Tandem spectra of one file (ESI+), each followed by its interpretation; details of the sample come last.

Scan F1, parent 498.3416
m=89.0596 h=6
m=159.1166 h=6 [C12H15+]
m=171.1379 h=11 [C10H19O2+]
m=213.1638 h=6 [C16H21+]
m=319.2414 h=6 [C24H31+]
m=337.2517 h=7 [C24H33O+]
m=355.2629 h=100 [C24H35O2+]
m=356.2668 h=11
m=373.2728 h=14 [C24H37O3+]
m=427.2841 h=14 [C27H39O4+ (loss of H9NO3)]
Identity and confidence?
Tentatively CCOC(=O)OC1CCC2(C)C(C1)CC(O)C1C2CC(O)C2(C)C(C(C)CCC(=O)O)CCC12 or a related isomer (C27H44O7, [M+NH4]+). Likely class: Steroids and steroid derivatives. Estimated probability 0.51. Retention 5.2 min.
Possible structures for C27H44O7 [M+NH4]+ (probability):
CCOC(=O)OC1CCC2(C)C(C1)CC(O)C1C2CC(O)C2(C)C(C(C)CCC(=O)O)CCC12: 32%
CCOC(=O)OC(=O)CCC(C)C1CCC2C3C(O)CC4CC(O)CCC4(C)C3CC(O)C12C: 8%
CC(O)C(=O)OC1CCC2(C)C(C1)CC(O)C1C2CC(O)C2(C)C(C(C)CCC(=O)O)CCC12 (in silico): 5%
COC(=O)COC(=O)CCC(C)C1CCC2C3C(O)CC4CC(O)CCC4(C)C3CC(O)C12C: 4%
other: 51%

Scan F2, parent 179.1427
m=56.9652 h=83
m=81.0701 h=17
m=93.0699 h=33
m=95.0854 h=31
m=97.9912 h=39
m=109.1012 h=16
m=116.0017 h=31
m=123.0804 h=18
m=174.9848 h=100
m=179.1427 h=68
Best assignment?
Composition C12H19O+; not identified further. Retention 5.2 min.

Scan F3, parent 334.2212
m=81.0699 h=50 [C6H9+]
m=95.0854 h=47 [C7H11+]
m=137.1322 h=34 [C10H17+]
m=161.1324 h=69 [C12H17+]
m=171.1378 h=52 [C10H19O2+]
m=174.0723 h=34
m=179.1429 h=100 [C12H19O+]
m=196.0853 h=36
m=197.1533 h=43 [C12H21O2+]
m=218.0983 h=23
Best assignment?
Best ion formula, uncertain: C16H32NO6+. Another ion of the same compound would help confirm this. Estimated probability 0.88. Retention 5.2 min.

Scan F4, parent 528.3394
m=59.0495 h=18 [C3H7O+]
m=87.0441 h=10 [C4H7O2+]
m=89.0596 h=13 [C4H9O2+]
m=95.0491 h=5 [C6H7O+]
m=103.0389 h=8 [C4H7O3+]
m=117.0911 h=5 [C6H13O2+]
m=133.0858 h=6
m=145.1011 h=6 [C11H13+]
m=171.1378 h=100 [C10H19O2+]
m=229.1600 h=5
Annotation?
Best ion formula, uncertain: C24H50NO11+. Another ion of the same compound would help confirm this. Estimated probability 0.54. Retention 5.2 min.

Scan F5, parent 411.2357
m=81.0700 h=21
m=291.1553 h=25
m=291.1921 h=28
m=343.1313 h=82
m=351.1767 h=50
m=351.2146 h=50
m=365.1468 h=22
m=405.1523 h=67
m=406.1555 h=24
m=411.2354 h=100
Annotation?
Mass differences fit C2H4O2 to 351.2146. Small ions: 81.0700 C6H9+. Formula: undetermined. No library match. Retention 5.2 min.

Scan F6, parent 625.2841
m=81.0699 h=29 [C6H9+]
m=87.0441 h=31 [C4H7O2+]
m=89.0596 h=86 [C4H9O2+]
m=93.0697 h=33 [C7H9+]
m=95.0854 h=23 [C7H11+]
m=131.0854 h=25 [C10H11+]
m=133.0859 h=45
m=185.1324 h=27 [C14H17+]
m=445.3120 h=100 [C22H46NaO7+]
m=527.3193 h=65 [C26H48NaO9+ (loss of H2O4S)]
Identity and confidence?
C26H50NaO13S+; most likely C26H50O13S as [M+Na]+. No structure assigned. Another ion of the same compound would help confirm this. Estimated probability 0.77. Retention 5.2 min.

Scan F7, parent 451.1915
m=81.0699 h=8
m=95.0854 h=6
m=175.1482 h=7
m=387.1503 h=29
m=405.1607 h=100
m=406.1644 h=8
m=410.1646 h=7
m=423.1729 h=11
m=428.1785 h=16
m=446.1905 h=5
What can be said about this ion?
Small ions: 95.0854 C7H11+, 81.0699 C6H9+. Formula: undetermined. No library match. Retention 5.3 min.

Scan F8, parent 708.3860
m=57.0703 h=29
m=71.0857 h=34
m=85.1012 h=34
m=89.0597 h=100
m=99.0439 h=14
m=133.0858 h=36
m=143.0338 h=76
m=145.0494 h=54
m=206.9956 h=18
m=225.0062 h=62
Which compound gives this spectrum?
Small ions: 99.0439 C5H7O2+, 89.0597 C4H9O2+, 85.1012 C6H13+, 71.0857 C5H11+, 57.0703 C4H9+. Often a marker: 89.0597 (polyethylene glycol unit); isomers are possible. Formula: undetermined. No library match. Retention 5.3 min.

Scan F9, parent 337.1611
m=79.0543 h=5 [C6H7+]
m=81.0696 h=3 [C6H9+]
m=93.0698 h=15 [C7H9+]
m=107.0855 h=11 [C8H11+]
m=135.1166 h=20 [C10H15+]
m=153.1274 h=3 [C10H17O+]
m=217.1197 h=7 [C12H18NaO2+]
m=277.1404 h=47 [C14H22NaO4+ (loss of C2H4O2)]
m=278.1426 h=4
m=337.1607 h=100 [C16H26NaO6+ (precursor)]
What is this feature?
C16H26NaO6+; most likely C16H26O6 as [M+Na]+. No structure assigned. Estimated probability 0.74. Retention 5.3 min.
Possible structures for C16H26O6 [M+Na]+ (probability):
CC(=O)OCC(C)C1CC(OC(C)=O)C(C)C1COC(C)=O: 24%
CC(=O)OCC1(C)CCCC(OC(C)=O)C1(C)COC(C)=O: 11%
CC(=O)OC1CC(C)(C(C)C)CC(OC(C)=O)C1OC(C)=O: 8%
CC(=O)OCC(OC(C)=O)C(C)(C)C(C=C(C)C)OC(C)=O: 8%
other: 49%

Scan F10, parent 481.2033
m=93.0696 h=23 [C7H9+]
m=119.0855 h=22 [C9H11+]
m=159.1168 h=49 [C12H15+]
m=177.1272 h=26 [C12H17O+]
m=301.1393 h=23 [C16H22NaO4+]
m=361.1612 h=26 [C18H26NaO6+]
m=406.1644 h=23
m=421.1756 h=53
m=435.2479 h=23
m=481.2039 h=100 [C22H34NaO10+ (precursor)]
Annotation?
C22H34NaO10+; most likely C22H34O10 as [M+Na]+. No structure assigned. Estimated probability 0.79. Retention 5.3 min.

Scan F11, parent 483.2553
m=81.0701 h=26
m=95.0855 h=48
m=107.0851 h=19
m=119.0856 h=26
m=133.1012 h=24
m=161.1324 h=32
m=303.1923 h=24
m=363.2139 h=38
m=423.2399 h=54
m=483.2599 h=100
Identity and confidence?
Mass differences fit C6H12O6 to 303.1923. Small ions: 161.1324 C12H17+, 119.0856 C9H11+, 107.0851 C8H11+, 95.0855 C7H11+, 81.0701 C6H9+. Formula: undetermined. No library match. Retention 5.3 min.

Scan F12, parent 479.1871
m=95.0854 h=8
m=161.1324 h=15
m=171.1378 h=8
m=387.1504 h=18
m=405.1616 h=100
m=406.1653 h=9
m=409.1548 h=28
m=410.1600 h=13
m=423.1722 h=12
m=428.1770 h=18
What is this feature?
Small ions: 161.1324 C12H17+, 95.0854 C7H11+. Formula: undetermined. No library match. Retention 5.3 min.

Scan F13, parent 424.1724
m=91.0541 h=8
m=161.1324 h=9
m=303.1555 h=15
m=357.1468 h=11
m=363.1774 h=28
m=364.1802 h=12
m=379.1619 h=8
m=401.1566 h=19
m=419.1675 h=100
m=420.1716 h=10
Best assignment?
Small ions: 161.1324 C12H17+, 91.0541 C7H7+. Formula: undetermined. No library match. Retention 5.4 min.

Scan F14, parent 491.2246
m=119.0855 h=27 [C9H11+]
m=145.1010 h=26 [C11H13+]
m=173.1324 h=25 [C13H17+]
m=387.1503 h=24
m=405.1617 h=64
m=426.1387 h=42
m=428.1816 h=34
m=431.2038 h=60 [C22H32NaO7+ (loss of C2H4O2)]
m=446.1901 h=38 [C22H31NaO8+•]
m=491.2247 h=100 [C24H36NaO9+ (precursor)]
Identity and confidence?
C24H36NaO9+; most likely C24H36O9 as [M+Na]+. No structure assigned. Estimated probability 0.92. Retention 5.4 min.

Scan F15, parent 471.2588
m=81.0700 h=25 [C6H9+]
m=95.0854 h=25 [C7H11+]
m=119.0854 h=30 [C9H11+]
m=131.0854 h=39 [C10H11+]
m=145.1011 h=33 [C11H13+]
m=157.1010 h=39 [C12H13+]
m=171.1164 h=28 [C13H15+]
m=173.1323 h=100 [C13H17+]
m=213.1634 h=34 [C16H21+]
m=231.1741 h=39 [C16H23O+]
What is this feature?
Best ion formula, uncertain: C24H39O9+. Estimated probability 0.62. Retention 5.4 min.

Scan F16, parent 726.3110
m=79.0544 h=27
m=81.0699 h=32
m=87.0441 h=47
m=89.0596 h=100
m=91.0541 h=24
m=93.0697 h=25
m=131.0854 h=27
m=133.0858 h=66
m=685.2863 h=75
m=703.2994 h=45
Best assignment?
Small ions: 131.0854 C10H11+, 93.0697 C7H9+, 91.0541 C7H7+, 89.0596 C4H9O2+, 87.0441 C4H7O2+, 81.0699 C6H9+, 79.0544 C6H7+. Often a marker: 91.0541 (benzyl or tropylium), 89.0596 (polyethylene glycol unit); isomers are possible. Tentative formulas, best first: C38H48NO13+ (90% of fragment height). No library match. Retention 5.4 min.

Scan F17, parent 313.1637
m=79.0543 h=24 [C6H7+]
m=81.0699 h=24 [C6H9+]
m=93.0697 h=39 [C7H9+]
m=105.0698 h=36 [C8H9+]
m=107.0854 h=100 [C8H11+]
m=116.9858 h=23
m=121.1010 h=37 [C9H13+]
m=133.1012 h=27
m=147.1165 h=20 [C11H15+]
m=149.0959 h=81 [C10H13O+]
Identity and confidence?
C16H25O6+; most likely C16H24O6 as [M+H]+. No structure assigned. Estimated probability 0.76. Retention 5.4 min.

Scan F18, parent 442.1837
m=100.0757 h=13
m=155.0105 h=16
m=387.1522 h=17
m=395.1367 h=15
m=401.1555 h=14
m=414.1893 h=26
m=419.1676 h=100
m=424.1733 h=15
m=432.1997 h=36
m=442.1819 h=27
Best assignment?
Mass differences fit H2O to 424.1733, CO to 414.1893. Small ions: 100.0757 C5H10NO+. Formula: undetermined. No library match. Retention 5.4 min.

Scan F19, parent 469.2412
m=81.0698 h=69 [C6H9+]
m=95.0491 h=100 [C6H7O+]
m=95.0856 h=60 [C7H11+]
m=105.0696 h=54 [C8H9+]
m=107.0851 h=55 [C8H11+]
m=145.1015 h=60 [C11H13+]
m=229.1584 h=68 [C16H21O+]
m=349.1975 h=74
m=405.1612 h=74
m=409.2144 h=75
Which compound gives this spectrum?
Best ion formula, uncertain: C24H37O9+. Another ion of the same compound would help confirm this. Estimated probability 0.51. Retention 5.4 min.

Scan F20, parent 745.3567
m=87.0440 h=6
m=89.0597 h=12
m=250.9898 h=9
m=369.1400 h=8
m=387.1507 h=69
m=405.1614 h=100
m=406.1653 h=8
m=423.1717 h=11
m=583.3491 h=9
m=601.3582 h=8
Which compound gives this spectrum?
Small ions: 89.0597 C4H9O2+, 87.0440 C4H7O2+. Formula: undetermined. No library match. Retention 5.4 min.

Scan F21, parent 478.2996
m=85.0648 h=98 [C5H9O+]
m=95.0854 h=48 [C7H11+]
m=133.1010 h=48
m=147.1166 h=47 [C11H15+]
m=203.1793 h=61 [C15H23+]
m=221.1900 h=44 [C15H25O+]
m=387.1508 h=64
m=391.1435 h=50
m=405.1613 h=100
m=409.1546 h=76
Annotation?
Best ion formula, uncertain: C23H44NO9+. A better scan would help confirm this. Estimated probability 0.78. Retention 5.4 min.

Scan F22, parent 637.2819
m=129.0698 h=69 [C10H9+]
m=133.1010 h=51
m=143.0855 h=83 [C11H11+]
m=145.1010 h=53 [C11H13+]
m=157.1011 h=54 [C12H13+]
m=171.1167 h=87 [C13H15+]
m=199.1478 h=70 [C15H19+]
m=255.1742 h=75 [C18H23O+]
m=577.2614 h=65 [C28H42NaO11+ (loss of C2H4O2)]
m=637.2823 h=100 [C30H46NaO13+ (precursor)]
What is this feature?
Best ion formula, uncertain: C30H46NaO13+. Estimated probability 0.56. Retention 5.4 min.

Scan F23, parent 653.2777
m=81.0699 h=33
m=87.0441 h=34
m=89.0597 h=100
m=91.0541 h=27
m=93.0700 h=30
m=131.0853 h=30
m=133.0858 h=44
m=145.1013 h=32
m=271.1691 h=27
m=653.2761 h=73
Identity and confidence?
Small ions: 145.1013 C11H13+, 131.0853 C10H11+, 93.0700 C7H9+, 91.0541 C7H7+, 89.0597 C4H9O2+, 87.0441 C4H7O2+, 81.0699 C6H9+. Often a marker: 91.0541 (benzyl or tropylium), 89.0597 (polyethylene glycol unit); isomers are possible. Formula: undetermined. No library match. Retention 5.4 min.

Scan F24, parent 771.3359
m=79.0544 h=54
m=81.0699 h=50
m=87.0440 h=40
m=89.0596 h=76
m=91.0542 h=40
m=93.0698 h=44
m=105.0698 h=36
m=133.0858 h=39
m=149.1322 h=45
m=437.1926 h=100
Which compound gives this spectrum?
Small ions: 149.1322 C11H17+, 105.0698 C8H9+, 93.0698 C7H9+, 91.0542 C7H7+, 89.0596 C4H9O2+, 87.0440 C4H7O2+, 81.0699 C6H9+, 79.0544 C6H7+. Often a marker: 91.0542 (benzyl or tropylium), 89.0596 (polyethylene glycol unit); isomers are possible. Formula: undetermined. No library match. Retention 5.4 min.

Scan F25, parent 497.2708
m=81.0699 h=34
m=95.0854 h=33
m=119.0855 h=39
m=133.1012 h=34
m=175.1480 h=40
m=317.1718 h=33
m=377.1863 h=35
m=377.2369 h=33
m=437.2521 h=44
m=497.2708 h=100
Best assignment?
Small ions: 119.0855 C9H11+, 95.0854 C7H11+, 81.0699 C6H9+. Formula: undetermined. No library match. Retention 5.4 min.

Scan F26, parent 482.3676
m=57.0339 h=100 [C3H5O+]
m=59.0495 h=30 [C3H7O+]
m=81.0699 h=8 [C6H9+]
m=99.0803 h=21 [C6H11O+]
m=101.0960 h=6 [C6H13O+]
m=115.0752 h=17 [C6H11O2+]
m=117.0909 h=8 [C6H13O2+]
m=157.1223 h=50 [C9H17O2+]
m=215.1641 h=4
m=423.2373 h=4
Which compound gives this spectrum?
C24H52NO8+; most likely C24H48O8 as [M+NH4]+. No structure assigned. Estimated probability 0.88. Retention 5.5 min.
Possible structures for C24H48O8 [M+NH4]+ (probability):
C=CCOCC(C)OCC(C)OCC(C)OCC(C)OCC(C)OCC(C)OCC(C)O (in silico): 10%
1,5,9,13,17,21,25,29-octaoxacyclodotriacontane, C1COCCCOCCCOCCCOCCCOCCCOCCCOCCCOC1: 8%
other: 82%

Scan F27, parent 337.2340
m=81.0696 h=2 [C6H9+]
m=85.0284 h=7 [C4H5O2+]
m=93.0698 h=2 [C7H9+]
m=95.0853 h=3 [C7H11+]
m=149.1324 h=2 [C11H17+]
m=277.1409 h=3
m=277.1767 h=11 [C15H26NaO3+ (loss of C3H8O)]
m=279.1592 h=4
m=319.2736 h=6
m=337.2343 h=100 [C18H34NaO4+ (precursor)]
What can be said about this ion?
C18H34NaO4+; most likely C18H34O4 as [M+Na]+. No structure assigned. Estimated probability 0.75. Retention 5.5 min.

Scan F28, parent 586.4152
m=57.0339 h=6 [C3H5O+]
m=59.0495 h=100 [C3H7O+]
m=87.0440 h=34 [C4H7O2+]
m=89.0596 h=9 [C4H9O2+]
m=115.0752 h=5 [C6H11O2+]
m=117.0908 h=32 [C6H13O2+]
m=133.0857 h=5
m=175.1329 h=10 [C9H19O3+]
m=233.1738 h=3
m=447.3463 h=3
What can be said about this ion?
C28H60NO11+; most likely C28H56O11 as [M+NH4]+. No structure assigned. Likely class: Organooxygen compounds. Estimated probability 0.83. Retention 5.5 min.

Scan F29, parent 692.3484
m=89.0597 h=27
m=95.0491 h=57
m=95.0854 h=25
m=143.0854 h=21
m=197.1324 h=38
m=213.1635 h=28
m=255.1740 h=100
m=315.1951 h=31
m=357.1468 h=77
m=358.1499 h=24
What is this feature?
Tentative formulas, best first: C32H54NO15+ (100% of fragment height). If right, neutral C32H50O15, [M+NH4]+. Under C32H54NO15+: assigned ions: 357.1468 C24H21O3+, 315.1951 C20H27O3+, 255.1740 C18H23O+, 213.1635 C16H21+, 197.1324 C15H17+, 143.0854 C11H11+, 95.0854 C7H11+, 95.0491 C6H7O+, 89.0597 C4H9O2+. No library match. Retention 5.5 min.

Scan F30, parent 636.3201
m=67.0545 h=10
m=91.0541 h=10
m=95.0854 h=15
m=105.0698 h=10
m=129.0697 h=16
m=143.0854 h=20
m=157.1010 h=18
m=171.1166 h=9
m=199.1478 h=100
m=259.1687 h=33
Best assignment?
Small ions: 171.1166 C13H15+, 157.1010 C12H13+, 143.0854 C11H11+, 129.0697 C10H9+, 105.0698 C8H9+, 95.0854 C7H11+, 91.0541 C7H7+, 67.0545 C5H7+. Formula: undetermined. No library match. Retention 5.5 min.

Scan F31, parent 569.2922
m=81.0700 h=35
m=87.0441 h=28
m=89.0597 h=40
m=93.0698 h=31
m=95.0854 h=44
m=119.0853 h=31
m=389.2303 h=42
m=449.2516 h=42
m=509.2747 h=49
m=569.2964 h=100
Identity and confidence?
Mass differences fit C6H12O6 to 389.2303. Small ions: 119.0853 C9H11+, 95.0854 C7H11+, 93.0698 C7H9+, 89.0597 C4H9O2+, 87.0441 C4H7O2+, 81.0700 C6H9+. Often a marker: 89.0597 (polyethylene glycol unit); isomers are possible. Formula: undetermined. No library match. Retention 5.5 min.

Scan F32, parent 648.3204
m=89.0597 h=16 [C4H9O2+]
m=129.0698 h=18 [C10H9+]
m=131.0854 h=16 [C10H11+]
m=143.0856 h=15 [C11H11+]
m=145.1012 h=21 [C11H13+]
m=157.1010 h=17 [C12H13+]
m=171.1167 h=31 [C13H15+]
m=211.1478 h=22 [C16H19+]
m=271.1688 h=100 [C18H23O2+]
m=331.1899 h=21 [C20H27O4+]
What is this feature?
Best ion formula, uncertain: C30H50NO14+. Estimated probability 0.59. Retention 5.5 min.

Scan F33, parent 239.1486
m=81.0700 h=4 [C6H9+]
m=89.0597 h=100 [C4H9O2+]
m=95.0853 h=4 [C7H11+]
m=133.0858 h=35
m=179.1426 h=5
m=198.0007 h=10
m=216.0117 h=9
m=239.1478 h=7 [C10H23O6+ (precursor)]
What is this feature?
[M+H]+ of C10H22O6; probably pentaethylene glycol, OCCOCCOCCOCCOCCO or a near isomer. Estimated probability 0.81. Retention 5.5 min.
Possible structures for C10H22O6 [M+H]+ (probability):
pentaethylene glycol, OCCOCCOCCOCCOCCO: 46%
other: 54%

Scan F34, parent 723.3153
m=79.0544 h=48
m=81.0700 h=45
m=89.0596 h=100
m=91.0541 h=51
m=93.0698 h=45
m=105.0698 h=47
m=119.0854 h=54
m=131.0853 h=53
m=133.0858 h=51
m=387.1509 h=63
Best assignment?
Small ions: 131.0853 C10H11+, 119.0854 C9H11+, 105.0698 C8H9+, 93.0698 C7H9+, 91.0541 C7H7+, 89.0596 C4H9O2+, 81.0700 C6H9+, 79.0544 C6H7+. Often a marker: 91.0541 (benzyl or tropylium), 89.0596 (polyethylene glycol unit); isomers are possible. Tentative formulas, best first: C35H51N2O12S+ (100% of fragment height). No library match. Retention 5.5 min.

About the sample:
Species: Homo sapiens
Instrument: Q Exactive
Study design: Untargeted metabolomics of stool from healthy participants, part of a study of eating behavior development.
Sample metadata: clinical group: healthy; method: C18 RP-UHPLC, Q Exactive, positive mode; material: stool; extract: ethanol-water (9:1)
Dataset: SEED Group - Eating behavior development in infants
